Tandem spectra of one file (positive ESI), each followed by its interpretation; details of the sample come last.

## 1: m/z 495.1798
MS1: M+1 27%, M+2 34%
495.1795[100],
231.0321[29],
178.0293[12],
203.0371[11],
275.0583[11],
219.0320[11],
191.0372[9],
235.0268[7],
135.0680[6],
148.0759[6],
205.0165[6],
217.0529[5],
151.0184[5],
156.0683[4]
Fragments with one fitting formula: 148.0759 C9H10NO+. RT 0.4 min. Energy setting: 57.

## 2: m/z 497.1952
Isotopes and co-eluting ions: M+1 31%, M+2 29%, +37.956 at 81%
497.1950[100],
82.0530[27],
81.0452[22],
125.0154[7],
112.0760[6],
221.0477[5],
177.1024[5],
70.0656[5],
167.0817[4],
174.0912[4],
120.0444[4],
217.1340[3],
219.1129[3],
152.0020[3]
[M+H]+ of C26H29ClN4O4; a weak lead is CC(=O)N1CCN(c2ccc(OCC3COC(Cn4ccnc4)(c4ccc(Cl)cc4)O3)cc2)CC1 or something close to it. RT 0.5 min. Energy setting: 57.
Structure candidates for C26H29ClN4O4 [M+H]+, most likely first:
  CC(=O)N1CCN(c2ccc(OCC3COC(Cn4ccnc4)(c4ccc(Cl)cc4)O3)cc2)CC1, p=0.35
  CC(=O)N1CCN(c2ccc(OCC3COC(Cn4ccnc4)(c4ccccc4Cl)O3)cc2)CC1, p=0.22
  something else, p=0.43
Peak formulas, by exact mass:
  497.1950 C26H30ClN4O4+ (precursor)
  221.0477 C11H10ClN2O+
  219.1129 C12H15N2O2+
  217.1340 C13H17N2O+
  177.1024 C10H13N2O+
  174.0912 C11H12NO+
  167.0817 C8H11N2O2+
  152.0020 C6H3ClN3+
  125.0154 C7H6Cl+
  120.0444 C7H6NO+
  112.0760 C6H10NO+
  81.0452 C4H5N2+
  70.0656 C4H8N+

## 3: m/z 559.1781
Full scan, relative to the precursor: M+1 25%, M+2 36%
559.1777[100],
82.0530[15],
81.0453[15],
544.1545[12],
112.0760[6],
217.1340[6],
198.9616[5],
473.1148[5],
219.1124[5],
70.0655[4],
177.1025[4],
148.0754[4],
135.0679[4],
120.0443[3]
Fragments with one fitting formula: 120.0443 C7H6NO+, 112.0760 C6H10NO+, 81.0453 C4H5N2+, 70.0655 C4H8N+. RT 1.0 min. Energy setting: 57.

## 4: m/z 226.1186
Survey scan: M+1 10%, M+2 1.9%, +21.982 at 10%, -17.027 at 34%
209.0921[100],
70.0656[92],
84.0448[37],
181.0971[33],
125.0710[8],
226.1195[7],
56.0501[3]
Likely formula C10H15N3O3 ([M+H]+, ion C10H16N3O3+). RT 1.2 min. Energy setting: 57.
Structure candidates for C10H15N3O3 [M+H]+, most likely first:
  NC(=O)CCC1NC(=O)C2CCCN2C1=O (in silico), p=0.20
  NC(=O)C1CCC(=O)N2CCCC2C(=O)N1, p=0.04
  NC(=O)C1CCCN1C(=O)C1CCC(=O)N1, p=0.03
  something else, p=0.73
Peak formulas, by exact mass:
  226.1195 C10H16N3O3+ (precursor)
  209.0921 C10H13N2O3+ loss of NH3
  181.0971 C9H13N2O2+ loss of CH3NO
  125.0710 C6H9N2O+ loss of C4H7NO2
  84.0448 C4H6NO+ loss of C6H10N2O2
  70.0656 C4H8N+ loss of C6H8N2O3

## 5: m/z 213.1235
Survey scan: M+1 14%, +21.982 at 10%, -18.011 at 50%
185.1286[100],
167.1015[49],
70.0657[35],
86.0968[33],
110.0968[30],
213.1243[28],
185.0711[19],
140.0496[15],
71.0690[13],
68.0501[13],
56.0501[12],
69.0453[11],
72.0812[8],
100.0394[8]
Likely formula C10H16N2O3 ([M+H]+, ion C10H17N2O3+). RT 2.2 min. Energy setting: 57.
Peak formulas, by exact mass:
  213.1243 C10H17N2O3+ (precursor)
  185.1286 C9H17N2O2+ loss of CO
  110.0968 C7H12N+ loss of C3H5NO3
  100.0394 C4H6NO2+ loss of C6H11NO
  86.0968 C5H12N+ loss of C5H5NO3
  72.0812 C4H10N+ loss of C6H7NO3
  70.0657 C4H8N+ loss of C6H9NO3
  69.0453 C3H5N2+ loss of C7H12O3
  68.0501 C4H6N+ loss of C6H11NO3
  56.0501 C3H6N+ loss of C7H11NO3

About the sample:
Mass spectrometer: Thermo Q Exactive HF hybrid Orbitrap
Sample: run type: medium control; material: bacterial growth medium; dose: 20 µM; medium: Brain Heart Infusion; sample source: bacterial growth media; chromatography: HILIC; ACQUITY UPLC BEH Amide (150 x 2.1mm,1.7um)
Study: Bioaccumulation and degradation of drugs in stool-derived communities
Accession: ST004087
